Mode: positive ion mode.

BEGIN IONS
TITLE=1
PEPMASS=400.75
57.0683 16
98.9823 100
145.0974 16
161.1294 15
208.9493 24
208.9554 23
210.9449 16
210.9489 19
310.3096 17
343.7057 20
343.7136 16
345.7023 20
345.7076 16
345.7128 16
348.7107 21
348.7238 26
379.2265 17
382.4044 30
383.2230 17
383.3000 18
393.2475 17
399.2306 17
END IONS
No confident match or formula. RT = 28.6 min

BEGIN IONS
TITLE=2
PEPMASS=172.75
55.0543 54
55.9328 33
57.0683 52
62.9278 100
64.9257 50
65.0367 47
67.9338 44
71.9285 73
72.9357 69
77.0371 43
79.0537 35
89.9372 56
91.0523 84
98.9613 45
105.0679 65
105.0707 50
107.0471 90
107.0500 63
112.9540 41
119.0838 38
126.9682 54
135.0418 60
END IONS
Unassigned. RT = 28.6 min

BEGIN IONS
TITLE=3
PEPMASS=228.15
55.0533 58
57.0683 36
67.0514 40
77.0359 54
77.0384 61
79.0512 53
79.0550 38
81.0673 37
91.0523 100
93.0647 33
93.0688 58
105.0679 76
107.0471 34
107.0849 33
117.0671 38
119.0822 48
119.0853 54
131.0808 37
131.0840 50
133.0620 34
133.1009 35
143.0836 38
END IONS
Small ions: 119.0853 C9H11+, 77.0384 C6H5+. RT = 28.6 min

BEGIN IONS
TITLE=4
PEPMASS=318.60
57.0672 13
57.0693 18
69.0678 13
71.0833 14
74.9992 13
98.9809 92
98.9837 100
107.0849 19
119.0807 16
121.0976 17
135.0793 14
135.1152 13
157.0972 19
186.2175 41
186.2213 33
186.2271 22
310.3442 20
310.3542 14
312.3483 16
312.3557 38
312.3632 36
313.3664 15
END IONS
Not annotated. RT = 28.6 min

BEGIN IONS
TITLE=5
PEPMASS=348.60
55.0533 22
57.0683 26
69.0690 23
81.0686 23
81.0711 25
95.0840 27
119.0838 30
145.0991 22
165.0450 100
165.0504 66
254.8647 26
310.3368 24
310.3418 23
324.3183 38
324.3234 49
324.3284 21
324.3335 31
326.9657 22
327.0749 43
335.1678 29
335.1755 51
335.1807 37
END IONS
Unknown. RT = 28.6 min

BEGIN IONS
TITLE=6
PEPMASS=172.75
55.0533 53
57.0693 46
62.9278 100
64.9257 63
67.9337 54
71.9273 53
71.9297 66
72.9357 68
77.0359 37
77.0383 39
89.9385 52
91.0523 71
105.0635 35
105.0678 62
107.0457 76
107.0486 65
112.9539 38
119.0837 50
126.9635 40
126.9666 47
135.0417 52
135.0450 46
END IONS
Unassigned. RT = 28.6 min

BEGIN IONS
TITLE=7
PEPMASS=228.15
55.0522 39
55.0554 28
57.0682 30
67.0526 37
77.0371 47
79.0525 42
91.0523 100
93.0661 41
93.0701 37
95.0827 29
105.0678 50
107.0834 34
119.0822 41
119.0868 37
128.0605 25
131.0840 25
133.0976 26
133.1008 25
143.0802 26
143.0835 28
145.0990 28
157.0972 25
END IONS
Small ions: 93.0701 C7H9+. RT = 28.6 min

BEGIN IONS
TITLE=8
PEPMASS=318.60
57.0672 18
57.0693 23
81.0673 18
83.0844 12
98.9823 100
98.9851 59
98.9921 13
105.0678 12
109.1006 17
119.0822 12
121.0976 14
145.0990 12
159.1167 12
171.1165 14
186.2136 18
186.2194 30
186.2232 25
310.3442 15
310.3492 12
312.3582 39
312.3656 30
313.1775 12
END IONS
Unknown. RT = 28.6 min

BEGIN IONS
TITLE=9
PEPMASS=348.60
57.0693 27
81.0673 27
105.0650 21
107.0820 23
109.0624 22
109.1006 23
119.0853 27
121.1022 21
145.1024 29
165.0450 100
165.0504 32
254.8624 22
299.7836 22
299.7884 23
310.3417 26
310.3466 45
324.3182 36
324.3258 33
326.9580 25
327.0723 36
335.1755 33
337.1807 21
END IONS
Small ions: 119.0853 C9H11+, 107.0820 C3H11N2O2+. RT = 28.6 min

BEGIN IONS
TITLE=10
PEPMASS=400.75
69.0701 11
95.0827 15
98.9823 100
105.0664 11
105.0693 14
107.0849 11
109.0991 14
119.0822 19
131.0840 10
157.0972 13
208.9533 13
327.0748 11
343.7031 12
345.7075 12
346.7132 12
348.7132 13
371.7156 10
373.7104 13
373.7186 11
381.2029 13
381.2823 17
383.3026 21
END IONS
Small ions: 105.0664 C3H9N2O2+, 69.0701 C5H9+. RT = 28.6 min

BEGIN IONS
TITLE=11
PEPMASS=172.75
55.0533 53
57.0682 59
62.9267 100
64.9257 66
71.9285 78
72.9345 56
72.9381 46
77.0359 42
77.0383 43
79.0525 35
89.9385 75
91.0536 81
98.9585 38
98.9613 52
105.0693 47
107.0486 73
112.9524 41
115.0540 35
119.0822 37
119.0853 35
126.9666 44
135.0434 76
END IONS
No confident match or formula. RT = 28.6 min

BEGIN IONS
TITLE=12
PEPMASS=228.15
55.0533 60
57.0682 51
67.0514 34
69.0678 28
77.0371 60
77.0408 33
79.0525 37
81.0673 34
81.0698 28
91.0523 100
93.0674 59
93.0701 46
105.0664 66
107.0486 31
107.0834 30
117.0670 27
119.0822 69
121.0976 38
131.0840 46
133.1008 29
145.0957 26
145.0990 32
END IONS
Small ions: 121.0976 C4H13N2O2+, 93.0701 C7H9+, 81.0698 C6H9+. RT = 28.6 min

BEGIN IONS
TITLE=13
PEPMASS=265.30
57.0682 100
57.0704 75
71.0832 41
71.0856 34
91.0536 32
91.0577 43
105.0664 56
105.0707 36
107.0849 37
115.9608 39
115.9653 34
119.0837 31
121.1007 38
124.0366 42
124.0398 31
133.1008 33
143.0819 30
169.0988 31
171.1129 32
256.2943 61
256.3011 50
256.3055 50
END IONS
Small ions: 57.0704 C4H9+. RT = 28.6 min

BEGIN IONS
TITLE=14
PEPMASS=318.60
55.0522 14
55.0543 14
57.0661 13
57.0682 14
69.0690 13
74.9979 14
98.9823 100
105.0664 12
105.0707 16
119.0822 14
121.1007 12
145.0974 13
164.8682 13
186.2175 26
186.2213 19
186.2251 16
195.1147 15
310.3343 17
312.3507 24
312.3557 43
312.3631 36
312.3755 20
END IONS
Small ions: 105.0664 C3H9N2O2+, 55.0543 C4H7+. RT = 28.7 min

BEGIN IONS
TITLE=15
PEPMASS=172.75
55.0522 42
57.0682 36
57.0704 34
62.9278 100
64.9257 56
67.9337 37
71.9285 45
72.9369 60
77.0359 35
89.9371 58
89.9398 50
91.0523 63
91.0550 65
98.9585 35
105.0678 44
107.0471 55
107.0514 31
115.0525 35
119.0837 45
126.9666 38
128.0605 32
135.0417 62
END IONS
Unknown. RT = 28.7 min

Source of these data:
Study organism: Water
Preparation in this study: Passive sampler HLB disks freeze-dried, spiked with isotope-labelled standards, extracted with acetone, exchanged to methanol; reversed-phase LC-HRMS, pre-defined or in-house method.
Method: in-house method, reversed-phase LC-HRMS
Material: drinking water passive sampler extract
Tags: Network
Accession: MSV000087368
